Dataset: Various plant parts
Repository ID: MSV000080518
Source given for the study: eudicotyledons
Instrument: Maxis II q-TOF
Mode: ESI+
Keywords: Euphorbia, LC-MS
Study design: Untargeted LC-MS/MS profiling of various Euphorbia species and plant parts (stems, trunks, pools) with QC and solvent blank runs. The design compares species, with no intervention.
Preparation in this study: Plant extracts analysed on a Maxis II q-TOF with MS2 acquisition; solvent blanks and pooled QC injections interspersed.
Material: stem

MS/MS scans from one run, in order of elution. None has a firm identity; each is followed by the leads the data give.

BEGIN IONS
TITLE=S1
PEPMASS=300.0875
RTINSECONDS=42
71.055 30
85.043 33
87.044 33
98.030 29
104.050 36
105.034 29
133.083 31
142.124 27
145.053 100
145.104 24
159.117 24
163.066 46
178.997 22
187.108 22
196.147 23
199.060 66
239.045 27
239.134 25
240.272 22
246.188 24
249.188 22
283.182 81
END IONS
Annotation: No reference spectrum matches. Formula: undetermined. Low-mass fragments fit 142.124 C8H16NO+, 87.044 C4H7O2+.

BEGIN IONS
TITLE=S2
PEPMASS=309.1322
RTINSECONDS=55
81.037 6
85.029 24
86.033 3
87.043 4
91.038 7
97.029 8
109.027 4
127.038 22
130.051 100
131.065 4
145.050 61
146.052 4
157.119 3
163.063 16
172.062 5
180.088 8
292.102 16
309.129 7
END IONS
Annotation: C11H21N2O8+; most likely C11H20N2O8 as [M+H]+. No structure assigned. Estimated probability 0.71.
Fragment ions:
  85.029 = C4H5O2+
  91.038 = C3H7O3+
  97.029 = C5H5O2+
  109.027 = C6H5O2+
  127.038 = C6H7O3+
  130.051 = C5H8NO3+
  145.050 = C6H9O4+
  172.062 = C7H10NO4+
  180.088 = C6H14NO5+
  292.102 = C11H18NO8+ (NH3 lost)
  309.129 = precursor

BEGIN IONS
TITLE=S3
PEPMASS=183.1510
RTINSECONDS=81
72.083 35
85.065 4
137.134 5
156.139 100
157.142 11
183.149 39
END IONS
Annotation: Ion formula probably C10H19N2O+. A better scan would help confirm this. Estimated probability 0.89.
Candidates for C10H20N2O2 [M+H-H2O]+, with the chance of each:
  Valrocemide, CCCC(CCC)C(=O)NCC(N)=O 30%
  something else 70%
Fragment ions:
  156.139 = C9H18NO+ (HCN lost)
  183.149 = precursor

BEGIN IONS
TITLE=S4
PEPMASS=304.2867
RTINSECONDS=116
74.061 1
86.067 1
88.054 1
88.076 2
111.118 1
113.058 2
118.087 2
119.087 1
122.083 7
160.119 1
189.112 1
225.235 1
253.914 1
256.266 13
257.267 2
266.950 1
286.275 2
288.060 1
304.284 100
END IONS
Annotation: Ion formula probably C17H38NO3+. A better scan would help confirm this.

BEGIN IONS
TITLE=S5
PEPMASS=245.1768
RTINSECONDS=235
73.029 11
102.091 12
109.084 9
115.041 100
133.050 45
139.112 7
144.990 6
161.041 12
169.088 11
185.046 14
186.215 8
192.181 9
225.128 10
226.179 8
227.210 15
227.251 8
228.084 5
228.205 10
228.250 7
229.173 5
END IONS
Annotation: Ion formula probably C13H25O4+. A better scan would help confirm this. Some main peaks are unassigned, so the spectrum may be mixed.

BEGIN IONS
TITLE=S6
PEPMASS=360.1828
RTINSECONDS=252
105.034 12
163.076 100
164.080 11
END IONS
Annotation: [M+NH4]+ of C20H22O5; best candidate, uncertain: Di(propylene glycol) dibenzoate, CC(COCC(C)OC(=O)c1ccccc1)OC(=O)c1ccccc1. Estimated probability 0.63.
Candidates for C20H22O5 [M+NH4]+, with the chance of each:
  Di(propylene glycol) dibenzoate, CC(COCC(C)OC(=O)c1ccccc1)OC(=O)c1ccccc1 63%
  2-(2-benzoyloxypropoxy)propyl benzoate, CC(COC(=O)c1ccccc1)OCC(C)OC(=O)c1ccccc1 14%
  2-(1-benzoyloxypropan-2-yloxy)propyl benzoate, CC(COC(=O)c1ccccc1)OC(C)COC(=O)c1ccccc1 6%
  3-(3-benzoyloxypropoxy)propyl benzoate, O=C(OCCCOCCCOC(=O)c1ccccc1)c1ccccc1 4%
  something else 13%
Fragment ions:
  105.034 = C7H5O+
  163.076 = C10H11O2+

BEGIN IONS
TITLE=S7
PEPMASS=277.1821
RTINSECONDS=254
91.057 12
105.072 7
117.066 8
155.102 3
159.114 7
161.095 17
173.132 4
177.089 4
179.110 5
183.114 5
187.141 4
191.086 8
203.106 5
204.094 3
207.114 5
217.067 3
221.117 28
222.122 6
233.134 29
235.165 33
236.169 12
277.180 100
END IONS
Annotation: Ion formula probably C17H25O3+. A better scan would help confirm this.

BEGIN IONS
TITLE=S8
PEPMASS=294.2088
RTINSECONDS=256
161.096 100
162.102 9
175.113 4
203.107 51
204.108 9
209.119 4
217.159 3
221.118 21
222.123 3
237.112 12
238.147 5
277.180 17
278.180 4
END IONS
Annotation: C17H28NO3+; most likely C17H24O3 as [M+NH4]+. No structure assigned. Estimated probability 0.85.
Fragment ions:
  161.096 = C11H13O+
  221.118 = C13H17O3+ (C4H11N lost)
  277.180 = C17H25O3+ (NH3 lost)

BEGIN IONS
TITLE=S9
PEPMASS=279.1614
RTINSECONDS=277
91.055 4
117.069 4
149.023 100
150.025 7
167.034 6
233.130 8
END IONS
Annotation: [M+H]+ of C16H22O4; a weak lead is Dibutyl phthalate, CCCCOC(=O)c1ccccc1C(=O)OCCCC or something close to it. Estimated probability 0.54.
Candidates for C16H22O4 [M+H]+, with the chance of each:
  Dibutyl phthalate, CCCCOC(=O)c1ccccc1C(=O)OCCCC 54%
  Diisobutyl phthalate, CC(C)COC(=O)c1ccccc1C(=O)OCC(C)C 11%
  something else 35%
Fragment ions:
  117.069 = C9H9+
  149.023 = C8H5O3+
  167.034 = C8H7O4+

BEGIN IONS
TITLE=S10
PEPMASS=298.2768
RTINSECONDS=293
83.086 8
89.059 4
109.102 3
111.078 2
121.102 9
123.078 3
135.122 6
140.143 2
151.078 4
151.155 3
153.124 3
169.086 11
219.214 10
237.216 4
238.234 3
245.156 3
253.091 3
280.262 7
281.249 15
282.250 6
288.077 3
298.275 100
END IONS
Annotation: Ion formula probably C18H36NO2+.

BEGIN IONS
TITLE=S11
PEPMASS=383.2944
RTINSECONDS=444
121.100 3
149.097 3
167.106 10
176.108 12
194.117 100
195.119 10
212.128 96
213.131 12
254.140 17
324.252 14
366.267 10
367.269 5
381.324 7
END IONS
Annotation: Ion formula probably C21H39N2O4+. Estimated probability 0.78.
Fragment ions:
  167.106 = C10H15O2+
  176.108 = C11H14NO+
  194.117 = C11H16NO2+
  212.128 = C11H18NO3+
  254.140 = C13H20NO4+
  324.252 = C19H34NO3+ (C2H5NO lost)
  366.267 = C21H36NO4+ (NH3 lost)

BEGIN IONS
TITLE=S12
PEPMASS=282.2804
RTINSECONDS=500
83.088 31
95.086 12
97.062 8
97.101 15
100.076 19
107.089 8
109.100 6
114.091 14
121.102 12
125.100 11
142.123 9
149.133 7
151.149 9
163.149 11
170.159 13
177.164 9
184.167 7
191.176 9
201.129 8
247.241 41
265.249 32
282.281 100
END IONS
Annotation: Tentatively the lipid FA 18:1 amide (C18H35NO, [M+H]+). Estimated probability 0.67.
Fragment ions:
  95.086 = C7H11+
  97.101 = C7H13+
  100.076 = C5H10NO+
  109.100 = C8H13+
  114.091 = C6H12NO+
  142.123 = C8H16NO+
  151.149 = C11H19+
  247.241 = C18H31+ (H2O + NH3 lost)
  265.249 = C18H33O+ (NH3 lost)
  282.281 = precursor

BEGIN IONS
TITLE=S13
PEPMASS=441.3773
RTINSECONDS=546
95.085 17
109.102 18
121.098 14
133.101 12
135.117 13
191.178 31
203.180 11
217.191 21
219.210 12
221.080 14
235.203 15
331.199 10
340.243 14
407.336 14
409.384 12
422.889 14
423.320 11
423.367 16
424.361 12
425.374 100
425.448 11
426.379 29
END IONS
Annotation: Ion formula probably C30H49O2+. A better scan would help confirm this.

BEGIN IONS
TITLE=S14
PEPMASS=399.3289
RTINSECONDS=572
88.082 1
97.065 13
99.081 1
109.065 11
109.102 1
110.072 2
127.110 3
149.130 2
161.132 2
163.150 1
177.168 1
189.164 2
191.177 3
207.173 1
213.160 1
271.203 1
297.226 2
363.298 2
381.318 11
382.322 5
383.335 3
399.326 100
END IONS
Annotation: C27H43O2+; most likely C27H42O2 as [M+H]+. No structure assigned. Estimated probability 0.89.
Candidates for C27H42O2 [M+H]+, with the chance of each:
  Cholest-4-ene-3,24-dione, CC(C)C(=O)CCC(C)C1CCC2C3CCC4=CC(=O)CCC4(C)C3CCC12C 13%
  C=CC(C)(C)C(O)C(C)C1CCC2C3CCC4=CC(=O)CCC4(C)C3CCC12C 3%
  something else 84%
Fragment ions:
  97.065 = C6H9O+
  99.081 = C6H11O+
  109.065 = C7H9O+
  109.102 = C8H13+
  127.110 = C8H15O+
  161.132 = C12H17+
  163.150 = C12H19+
  189.164 = C14H21+
  207.173 = C14H23O+
  271.203 = C19H27O+
  381.318 = C27H41O+ (H2O lost)
  399.326 = precursor

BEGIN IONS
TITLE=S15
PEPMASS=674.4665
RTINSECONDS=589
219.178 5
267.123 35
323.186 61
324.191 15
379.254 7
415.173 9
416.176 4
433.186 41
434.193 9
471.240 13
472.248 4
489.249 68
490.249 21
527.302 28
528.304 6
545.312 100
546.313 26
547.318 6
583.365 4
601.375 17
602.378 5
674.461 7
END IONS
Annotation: [M+NH4]+ of C39H60O8; a weak lead is CC(C)(C)c1cc(CCC(=O)OCC(CO)(CO)COC(=O)CCc2cc(C(C)(C)C)c(O)c(C(C)(C)C)c2)cc(C(C)(C)C)c1O or something close to it. Class: Benzene and substituted derivatives. Estimated probability 0.52.
Candidates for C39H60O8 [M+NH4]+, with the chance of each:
  CC(C)(C)c1cc(CCC(=O)OCC(CO)(CO)COC(=O)CCc2cc(C(C)(C)C)c(O)c(C(C)(C)C)c2)cc(C(C)(C)C)c1O 43%
  something else 57%
Fragment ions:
  267.123 = C14H19O5+
  323.186 = C18H27O5+
  433.186 = C23H29O8+
  489.249 = C27H37O8+
  545.312 = C31H45O8+
  601.375 = C35H53O8+ (C4H11N lost)
  674.461 = precursor

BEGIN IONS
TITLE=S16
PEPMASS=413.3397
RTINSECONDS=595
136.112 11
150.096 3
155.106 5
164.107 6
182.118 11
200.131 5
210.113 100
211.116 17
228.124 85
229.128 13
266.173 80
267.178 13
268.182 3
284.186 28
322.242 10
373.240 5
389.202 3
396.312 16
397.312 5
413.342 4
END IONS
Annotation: C23H45N2O4+; most likely C23H41NO4 as [M+NH4]+. No structure assigned. Estimated probability 0.81.
Fragment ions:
  136.112 = C9H14N+
  155.106 = C9H15O2+
  164.107 = C10H14NO+
  182.118 = C10H16NO2+
  210.113 = C11H16NO3+
  228.124 = C11H18NO4+
  284.186 = C15H26NO4+
  396.312 = C23H42NO4+ (NH3 lost)

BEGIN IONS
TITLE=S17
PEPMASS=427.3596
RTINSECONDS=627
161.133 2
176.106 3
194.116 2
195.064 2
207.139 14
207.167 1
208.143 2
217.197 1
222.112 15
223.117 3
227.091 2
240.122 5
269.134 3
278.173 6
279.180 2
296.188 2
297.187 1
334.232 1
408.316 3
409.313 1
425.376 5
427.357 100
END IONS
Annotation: Ion formula probably C29H47O2+. A better scan would help confirm this.

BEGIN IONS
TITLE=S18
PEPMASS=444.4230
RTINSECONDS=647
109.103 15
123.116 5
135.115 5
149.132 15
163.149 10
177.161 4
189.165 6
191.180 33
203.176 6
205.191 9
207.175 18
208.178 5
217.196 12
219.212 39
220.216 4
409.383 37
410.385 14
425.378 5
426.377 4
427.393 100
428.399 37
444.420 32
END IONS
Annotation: Ion formula probably C30H54NO+. A better scan would help confirm this. Estimated probability 0.88.
Candidates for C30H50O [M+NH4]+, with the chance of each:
  beta-amyrin, CC1(C)CCC2(C)CCC3(C)C(=CCC4C5(C)CCC(O)C(C)(C)C5CCC43C)C2C1 18%
  CC(C)C1=C2CCC3(C)C(CCC4C5(C)CCC(O)C(C)(C)C5CCC43C)C2(C)CC1 3%
  something else 79%
Fragment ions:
  109.103 = C8H13+
  123.116 = C9H15+
  135.115 = C10H15+
  163.149 = C12H19+
  177.161 = C13H21+
  189.165 = C14H21+
  191.180 = C14H23+
  207.175 = C14H23O+
  217.196 = C16H25+
  219.212 = C16H27+
  409.383 = C30H49+ (H2O + NH3 lost)
  427.393 = C30H51O+ (NH3 lost)
  444.420 = precursor

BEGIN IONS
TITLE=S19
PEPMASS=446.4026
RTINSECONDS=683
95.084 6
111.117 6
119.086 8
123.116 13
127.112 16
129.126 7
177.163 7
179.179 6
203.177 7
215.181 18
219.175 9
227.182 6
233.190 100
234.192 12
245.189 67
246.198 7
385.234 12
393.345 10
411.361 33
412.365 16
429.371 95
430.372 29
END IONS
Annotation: C29H52NO2+; most likely C29H48O2 as [M+NH4]+. No structure assigned. Estimated probability 0.90.
Fragment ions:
  95.084 = C7H11+
  111.117 = C8H15+
  119.086 = C9H11+
  123.116 = C9H15+
  127.112 = C8H15O+
  129.126 = C8H17O+
  177.163 = C13H21+
  179.179 = C13H23+
  203.177 = C15H23+
  215.181 = C16H23+
  219.175 = C15H23O+
  233.190 = C16H25O+
  245.189 = C17H25O+
  411.361 = C29H47O+ (H2O + NH3 lost)
  429.371 = C29H49O2+ (NH3 lost)

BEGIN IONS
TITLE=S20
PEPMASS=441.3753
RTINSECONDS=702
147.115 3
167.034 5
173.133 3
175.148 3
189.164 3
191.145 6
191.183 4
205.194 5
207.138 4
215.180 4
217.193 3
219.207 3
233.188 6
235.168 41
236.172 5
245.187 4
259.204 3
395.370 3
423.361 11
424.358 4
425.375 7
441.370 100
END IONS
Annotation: Ion formula probably C30H49O2+. Estimated probability 0.57.
Fragment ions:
  147.115 = C11H15+
  173.133 = C13H17+
  175.148 = C13H19+
  189.164 = C14H21+
  191.145 = C13H19O+
  205.194 = C15H25+
  207.138 = C13H19O2+
  215.180 = C16H23+
  217.193 = C16H25+
  233.188 = C16H25O+
  235.168 = C15H23O2+
  245.187 = C17H25O+
  259.204 = C18H27O+
  395.370 = C29H47+ (CH2O2 lost)
  423.361 = C30H47O+ (H2O lost)
  441.370 = precursor

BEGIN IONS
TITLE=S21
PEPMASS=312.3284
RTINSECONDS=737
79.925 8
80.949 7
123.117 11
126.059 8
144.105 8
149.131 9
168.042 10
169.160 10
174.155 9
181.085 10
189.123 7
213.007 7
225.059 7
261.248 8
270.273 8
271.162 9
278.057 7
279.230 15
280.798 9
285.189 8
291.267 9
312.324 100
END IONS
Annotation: Ion formula probably C20H42NO+. A better scan would help confirm this.

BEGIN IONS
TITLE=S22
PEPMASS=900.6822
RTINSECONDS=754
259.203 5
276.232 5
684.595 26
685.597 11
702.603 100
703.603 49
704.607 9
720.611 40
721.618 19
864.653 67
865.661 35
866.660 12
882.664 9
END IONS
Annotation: Tentatively the lipid HexCer 44:3;O6 (C50H93NO12, [M+H]+). Estimated probability 0.74.
Fragment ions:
  259.203 = C18H27O+
  276.232 = C18H30NO+
  702.603 = C44H80NO5+
  720.611 = C44H82NO6+
  864.653 = C50H90NO10+ (2 H2O lost)
  882.664 = C50H92NO11+ (H2O lost)
